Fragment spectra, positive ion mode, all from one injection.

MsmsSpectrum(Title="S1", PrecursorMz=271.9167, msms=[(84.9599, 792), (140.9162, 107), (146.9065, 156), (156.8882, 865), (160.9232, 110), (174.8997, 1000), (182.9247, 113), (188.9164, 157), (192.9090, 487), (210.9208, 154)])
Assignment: Likely inorganic or metal-containing ion. Confidence 0.80. Observed at 803 s.

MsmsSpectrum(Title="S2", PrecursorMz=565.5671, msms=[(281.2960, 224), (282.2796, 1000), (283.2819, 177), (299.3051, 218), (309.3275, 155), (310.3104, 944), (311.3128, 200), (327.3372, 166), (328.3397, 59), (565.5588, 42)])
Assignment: [M+H]+ of C36H72N2O2; probably N-[2-(hexadecanoylamino)ethyl]octadecanamide, CCCCCCCCCCCCCCCCCC(=O)NCCNC(=O)CCCCCCCCCCCCCCC or a near isomer. Confidence 0.73. Observed at 592 s.
Ranked candidates for C36H72N2O2 [M+H]+: N-[2-(hexadecanoylamino)ethyl]octadecanamide, CCCCCCCCCCCCCCCCCC(=O)NCCNC(=O)CCCCCCCCCCCCCCC 73%; not listed 27%
Fragment ions: 281.2960 = C18H37N2+; 282.2796 = C18H36NO+; 299.3051 = C18H39N2O+; 310.3104 = C20H40NO+; 327.3372 = C20H43N2O+

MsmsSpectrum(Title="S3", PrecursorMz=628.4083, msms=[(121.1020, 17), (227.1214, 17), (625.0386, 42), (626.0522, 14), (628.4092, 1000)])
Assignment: Tentative composition C30H62NO10S+. A better scan would help confirm this. Observed at 535 s.

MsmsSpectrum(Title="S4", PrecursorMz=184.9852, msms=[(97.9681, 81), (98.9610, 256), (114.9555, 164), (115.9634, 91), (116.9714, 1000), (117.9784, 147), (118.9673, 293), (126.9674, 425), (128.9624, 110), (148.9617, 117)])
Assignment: Likely inorganic or metal-containing ion. Confidence 0.80. Observed at 795 s.

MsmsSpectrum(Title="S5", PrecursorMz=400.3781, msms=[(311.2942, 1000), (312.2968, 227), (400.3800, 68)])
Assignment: Tentatively 2-hydroxyethyl-dimethyl-(2-octadecanoyloxyethyl)azanium, CCCCCCCCCCCCCCCCCC(=O)OCC[N+](C)(C)CCO or a related isomer (C24H50NO3, [M]+). Confidence 0.59. Observed at 501 s.
Ranked candidates for C24H50NO3 [M]+: 2-hydroxyethyl-dimethyl-(2-octadecanoyloxyethyl)azanium, CCCCCCCCCCCCCCCCCC(=O)OCC[N+](C)(C)CCO 59%; not listed 41%
Fragment ions: 311.2942 = C20H39O2+ loss of C4H11NO; 400.3800 = precursor

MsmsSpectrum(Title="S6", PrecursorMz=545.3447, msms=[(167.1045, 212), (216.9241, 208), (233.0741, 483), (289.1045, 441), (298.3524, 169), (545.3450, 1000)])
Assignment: Tentative composition C30H50NaO7+. Observed at 550 s.

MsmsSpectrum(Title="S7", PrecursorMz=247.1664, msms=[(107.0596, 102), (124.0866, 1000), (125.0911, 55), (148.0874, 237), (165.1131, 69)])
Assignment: Tentative composition C12H19N6+. Confidence 0.74. Observed at 790 s.
Fragment ions: 107.0596 = C6H7N2+; 124.0866 = C6H10N3+; 148.0874 = C8H10N3+ loss of C4H9N3; 165.1131 = C8H13N4+ loss of C4H6N2

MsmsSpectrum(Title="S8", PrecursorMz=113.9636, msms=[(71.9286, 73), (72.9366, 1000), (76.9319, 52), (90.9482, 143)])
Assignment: Probably not a sample metabolite as such: iron adduct ion, FeC2H4NO+. Confidence 0.97. Observed at 798 s.

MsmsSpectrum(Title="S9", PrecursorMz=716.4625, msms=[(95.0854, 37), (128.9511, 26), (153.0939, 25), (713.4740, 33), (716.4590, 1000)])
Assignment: Tentative composition C34H70NO12S+. A better scan would help confirm this. Observed at 530 s.

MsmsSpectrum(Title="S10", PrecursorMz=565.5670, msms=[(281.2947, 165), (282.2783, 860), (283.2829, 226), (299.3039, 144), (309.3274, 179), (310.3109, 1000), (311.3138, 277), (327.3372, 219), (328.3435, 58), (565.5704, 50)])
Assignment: [M+H]+ of C36H72N2O2; probably N-[2-(hexadecanoylamino)ethyl]octadecanamide, CCCCCCCCCCCCCCCCCC(=O)NCCNC(=O)CCCCCCCCCCCCCCC or a near isomer. Confidence 0.73. Observed at 562 s.
Ranked candidates for C36H72N2O2 [M+H]+: N-[2-(hexadecanoylamino)ethyl]octadecanamide, CCCCCCCCCCCCCCCCCC(=O)NCCNC(=O)CCCCCCCCCCCCCCC 73%; not listed 27%
Fragment ions: 281.2947 = C18H37N2+; 282.2783 = C18H36NO+; 309.3274 = C20H41N2+; 310.3109 = C20H40NO+; 327.3372 = C20H43N2O+; 565.5704 = precursor

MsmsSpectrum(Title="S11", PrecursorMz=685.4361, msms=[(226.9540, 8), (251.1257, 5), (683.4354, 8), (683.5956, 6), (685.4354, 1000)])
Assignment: Ion formula C42H63NaO4P+; adduct and structure open. Another ion of the same compound would help confirm this. Observed at 715 s.

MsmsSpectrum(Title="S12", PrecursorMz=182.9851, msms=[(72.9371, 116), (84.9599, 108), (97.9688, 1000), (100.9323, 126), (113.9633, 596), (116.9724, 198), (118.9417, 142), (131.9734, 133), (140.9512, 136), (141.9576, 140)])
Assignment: Likely inorganic or metal-containing ion. Confidence 0.80. Observed at 803 s.

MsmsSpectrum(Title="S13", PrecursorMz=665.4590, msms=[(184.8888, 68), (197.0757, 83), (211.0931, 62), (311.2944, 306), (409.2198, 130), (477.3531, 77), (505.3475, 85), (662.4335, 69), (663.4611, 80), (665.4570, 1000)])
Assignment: Tentative composition C36H66NaO9+. This spectrum alone may not be enough to confirm it. Confidence 0.52. Observed at 579 s.
Fragment ions: 211.0931 = C9H16NaO4+; 311.2944 = C20H39O2+; 409.2198 = C20H34NaO7+; 477.3531 = C27H50NaO5+; 505.3475 = C28H50NaO6+; 665.4570 = precursor

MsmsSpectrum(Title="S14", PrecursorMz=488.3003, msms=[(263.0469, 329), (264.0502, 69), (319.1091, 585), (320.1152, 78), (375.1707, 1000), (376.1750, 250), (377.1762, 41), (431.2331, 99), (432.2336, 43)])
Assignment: Tentative composition C29H44O4P+. What was isolated is the M+1 isotope of that ion. Confidence 0.55. Observed at 495 s.

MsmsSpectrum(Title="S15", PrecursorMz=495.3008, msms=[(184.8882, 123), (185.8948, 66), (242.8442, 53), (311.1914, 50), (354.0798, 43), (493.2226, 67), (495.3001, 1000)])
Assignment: Ion formula C29H45NaO3P+; adduct and structure open. Another ion of the same compound would help confirm this. Observed at 590 s.

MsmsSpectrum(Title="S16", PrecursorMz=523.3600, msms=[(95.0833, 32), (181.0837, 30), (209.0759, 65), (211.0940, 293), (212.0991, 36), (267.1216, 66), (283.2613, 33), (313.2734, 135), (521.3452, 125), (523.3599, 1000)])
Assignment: Tentative composition C28H52NaO7+. Confidence 0.52. Observed at 544 s.
Fragment ions: 181.0837 = C8H14NaO3+; 211.0940 = C9H16NaO4+; 267.1216 = C14H19O5+; 313.2734 = C19H37O3+; 523.3599 = precursor

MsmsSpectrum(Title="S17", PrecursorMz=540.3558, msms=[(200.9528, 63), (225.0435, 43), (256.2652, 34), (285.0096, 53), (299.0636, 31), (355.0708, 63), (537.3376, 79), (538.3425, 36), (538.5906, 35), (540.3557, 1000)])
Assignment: Tentative composition C26H54NO8S+. A better scan would help confirm this. Observed at 540 s.

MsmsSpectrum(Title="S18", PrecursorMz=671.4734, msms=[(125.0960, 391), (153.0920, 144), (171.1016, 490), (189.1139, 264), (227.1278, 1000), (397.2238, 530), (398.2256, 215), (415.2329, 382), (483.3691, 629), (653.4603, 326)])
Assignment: Tentative composition C37H67O10+. Observed at 575 s.
Fragment ions: 125.0960 = C8H13O+; 171.1016 = C9H15O3+; 227.1278 = C12H19O4+; 415.2329 = C21H35O8+; 483.3691 = C28H51O6+; 653.4603 = C37H65O9+ loss of H2O

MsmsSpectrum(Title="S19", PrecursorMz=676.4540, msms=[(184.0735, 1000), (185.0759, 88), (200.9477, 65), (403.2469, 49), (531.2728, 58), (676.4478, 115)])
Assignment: Tentative composition C35H67NO9P+. Confidence 0.82. Observed at 492 s.
Fragment ions: 184.0735 = C5H15NO4P+; 676.4478 = precursor

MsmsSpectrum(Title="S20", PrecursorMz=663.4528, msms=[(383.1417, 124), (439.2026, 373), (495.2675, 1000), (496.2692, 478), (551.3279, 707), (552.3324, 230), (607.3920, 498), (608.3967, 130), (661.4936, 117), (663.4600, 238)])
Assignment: Likely Tris(2,4-di-tert-butylphenyl)phosphate, CC(C)(C)c1ccc(OP(=O)(Oc2ccc(C(C)(C)C)cc2C(C)(C)C)Oc2ccc(C(C)(C)C)cc2C(C)(C)C)c(C(C)(C)C)c1 (C42H63O4P, [M+H]+). Likely class: Organic phosphoric acids and derivatives. Confidence 0.82. Observed at 719 s.
Ranked candidates for C42H63O4P [M+H]+: Tris(2,4-di-tert-butylphenyl)phosphate, CC(C)(C)c1ccc(OP(=O)(Oc2ccc(C(C)(C)C)cc2C(C)(C)C)Oc2ccc(C(C)(C)C)cc2C(C)(C)C)c(C(C)(C)C)c1 82%; not listed 18%
Fragment ions: 383.1417 = C22H24O4P+; 439.2026 = C26H32O4P+; 495.2675 = C30H40O4P+; 551.3279 = C34H48O4P+; 607.3920 = C38H56O4P+ loss of C4H8; 663.4600 = precursor

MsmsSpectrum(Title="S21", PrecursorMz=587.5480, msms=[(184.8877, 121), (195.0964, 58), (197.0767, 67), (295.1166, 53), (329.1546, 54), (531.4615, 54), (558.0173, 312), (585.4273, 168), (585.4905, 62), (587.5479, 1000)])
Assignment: Ion formula C36H72N2NaO2+; adduct and structure open. Another ion of the same compound would help confirm this. Observed at 616 s.

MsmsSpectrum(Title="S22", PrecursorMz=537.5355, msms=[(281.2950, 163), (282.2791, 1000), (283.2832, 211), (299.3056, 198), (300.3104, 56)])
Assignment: Tentatively N-[2-(hexadecanoylamino)ethyl]hexadecanamide, CCCCCCCCCCCCCCCC(=O)NCCNC(=O)CCCCCCCCCCCCCCC or a related isomer (C34H68N2O2, [M+H]+). Confidence 0.68. Observed at 722 s.
Ranked candidates for C34H68N2O2 [M+H]+: N-[2-(hexadecanoylamino)ethyl]hexadecanamide, CCCCCCCCCCCCCCCC(=O)NCCNC(=O)CCCCCCCCCCCCCCC 68%; not listed 32%
Fragment ions: 281.2950 = C18H37N2+; 282.2791 = C18H36NO+; 299.3056 = C18H39N2O+

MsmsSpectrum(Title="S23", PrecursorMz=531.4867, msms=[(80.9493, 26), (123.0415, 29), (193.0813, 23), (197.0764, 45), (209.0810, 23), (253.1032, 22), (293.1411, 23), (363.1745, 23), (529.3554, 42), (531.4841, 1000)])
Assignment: Ion formula C32H64N2NaO2+; adduct and structure open. Another ion of the same compound would help confirm this. Observed at 674 s.

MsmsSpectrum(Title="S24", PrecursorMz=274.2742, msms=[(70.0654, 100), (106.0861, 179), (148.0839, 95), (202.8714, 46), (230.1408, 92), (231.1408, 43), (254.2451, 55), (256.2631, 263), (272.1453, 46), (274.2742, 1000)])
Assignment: Ion C16H36NO2+, likely [M+H]+ of C16H35NO2; structure open. Confidence 0.87. Observed at 793 s.
Ranked candidates: Lauryldiethanolamine, CCCCCCCCCCCCN(CCO)CCO as [M+H]+ 23%; Palmitic acid, CCCCCCCCCCCCCCCC(=O)O as [M+NH4]+ 13%; not listed 64%
Fragment ions: 70.0654 = C4H8N+; 106.0861 = C4H12NO2+; 256.2631 = C16H34NO+ loss of H2O; 274.2742 = precursor

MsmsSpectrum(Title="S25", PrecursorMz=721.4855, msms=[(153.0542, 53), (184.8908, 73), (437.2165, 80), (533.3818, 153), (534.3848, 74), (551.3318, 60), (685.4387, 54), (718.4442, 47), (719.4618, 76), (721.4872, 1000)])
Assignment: Tentative composition C39H70NaO10+. A better scan would help confirm this. Observed at 601 s.

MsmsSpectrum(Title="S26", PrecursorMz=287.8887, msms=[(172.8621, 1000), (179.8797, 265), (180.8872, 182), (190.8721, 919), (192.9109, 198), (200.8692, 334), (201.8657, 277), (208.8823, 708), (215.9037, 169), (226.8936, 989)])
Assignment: Likely inorganic or metal-containing ion. Confidence 0.80. Observed at 800 s.

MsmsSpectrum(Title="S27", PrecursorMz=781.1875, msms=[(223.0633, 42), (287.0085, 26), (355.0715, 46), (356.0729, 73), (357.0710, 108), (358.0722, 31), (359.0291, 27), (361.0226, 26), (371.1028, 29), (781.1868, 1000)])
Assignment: Likely siloxane background ion. Confidence 0.95. Observed at 635 s.

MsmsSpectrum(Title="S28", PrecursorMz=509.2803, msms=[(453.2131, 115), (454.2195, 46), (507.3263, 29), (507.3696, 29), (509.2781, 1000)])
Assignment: Ion formula C29H43NaO4P+; adduct and structure open. Another ion of the same compound would help confirm this. Observed at 494 s.

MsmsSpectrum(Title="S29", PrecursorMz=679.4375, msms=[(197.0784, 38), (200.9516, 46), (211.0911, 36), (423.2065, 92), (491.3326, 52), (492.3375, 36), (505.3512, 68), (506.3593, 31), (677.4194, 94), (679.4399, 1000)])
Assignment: Ion formula C36H64NaO10+; adduct and structure open. A better scan would help confirm this. Observed at 565 s.

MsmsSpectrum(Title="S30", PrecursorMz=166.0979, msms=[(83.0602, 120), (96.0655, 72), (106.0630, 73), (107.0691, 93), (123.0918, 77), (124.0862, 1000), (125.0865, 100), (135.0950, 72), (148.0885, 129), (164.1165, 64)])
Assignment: Ion C8H12N3O+, likely [M+H]+ of C8H11N3O; structure open. A better scan would help confirm this. Confidence 0.90. Observed at 788 s.
Fragment ions: 83.0602 = C4H7N2+ loss of C4H5NO; 123.0918 = C7H11N2+ loss of HNCO; 124.0862 = C6H10N3+ loss of C2H2O

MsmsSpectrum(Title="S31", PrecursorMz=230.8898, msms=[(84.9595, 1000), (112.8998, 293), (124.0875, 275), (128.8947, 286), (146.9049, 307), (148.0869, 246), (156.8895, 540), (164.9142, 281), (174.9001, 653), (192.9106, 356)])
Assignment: Likely inorganic or metal-containing ion. Confidence 0.80. Observed at 800 s.

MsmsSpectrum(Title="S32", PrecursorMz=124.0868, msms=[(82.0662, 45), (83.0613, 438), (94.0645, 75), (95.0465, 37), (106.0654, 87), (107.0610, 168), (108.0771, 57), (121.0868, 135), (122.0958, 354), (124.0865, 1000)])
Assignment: Ion formula C6H10N3+; adduct and structure open. Observed at 791 s.

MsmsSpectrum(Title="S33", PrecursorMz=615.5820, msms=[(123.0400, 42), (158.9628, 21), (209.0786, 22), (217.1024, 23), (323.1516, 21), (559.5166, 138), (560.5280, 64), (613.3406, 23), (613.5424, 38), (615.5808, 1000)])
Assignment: Likely inorganic or metal-containing ion. A better scan would help confirm this. Confidence 0.73. Observed at 724 s.

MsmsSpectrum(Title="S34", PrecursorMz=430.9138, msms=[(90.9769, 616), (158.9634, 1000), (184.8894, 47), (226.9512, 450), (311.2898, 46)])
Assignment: Probably not a sample metabolite as such: salt cluster ion, C6H6O12Na7+. Confidence 0.84. Observed at 790 s.

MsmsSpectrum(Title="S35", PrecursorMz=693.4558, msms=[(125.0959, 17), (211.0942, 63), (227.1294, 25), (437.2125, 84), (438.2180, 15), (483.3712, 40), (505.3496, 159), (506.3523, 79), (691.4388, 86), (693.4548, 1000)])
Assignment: Tentative composition C37H66NaO10+. Observed at 573 s.
Fragment ions: 125.0959 = C8H13O+; 211.0942 = C9H16NaO4+; 437.2125 = C21H34NaO8+; 693.4548 = precursor

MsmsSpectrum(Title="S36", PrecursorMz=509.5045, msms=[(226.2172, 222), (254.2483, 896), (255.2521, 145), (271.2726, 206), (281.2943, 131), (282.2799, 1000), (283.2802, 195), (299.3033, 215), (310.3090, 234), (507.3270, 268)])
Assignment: Tentatively N-[2-(tetradecanoylamino)ethyl]hexadecanamide, CCCCCCCCCCCCCCCC(=O)NCCNC(=O)CCCCCCCCCCCCC or a related isomer (C32H64N2O2, [M+H]+). A better scan would help confirm this. Confidence 0.62. Observed at 673 s.
Ranked candidates for C32H64N2O2 [M+H]+: N-[2-(tetradecanoylamino)ethyl]hexadecanamide, CCCCCCCCCCCCCCCC(=O)NCCNC(=O)CCCCCCCCCCCCC 62%; not listed 38%
Fragment ions: 226.2172 = C14H28NO+; 254.2483 = C16H32NO+; 281.2943 = C18H37N2+; 282.2799 = C18H36NO+; 310.3090 = C20H40NO+

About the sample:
Sample origin: Homo sapiens
Acquired on: maXis
Preparation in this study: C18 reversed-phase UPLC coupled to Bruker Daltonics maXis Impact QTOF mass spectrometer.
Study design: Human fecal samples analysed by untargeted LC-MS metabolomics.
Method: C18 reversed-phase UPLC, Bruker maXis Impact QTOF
Material: feces
Study: ONR - Human- QTOF
Tags: human, fecal
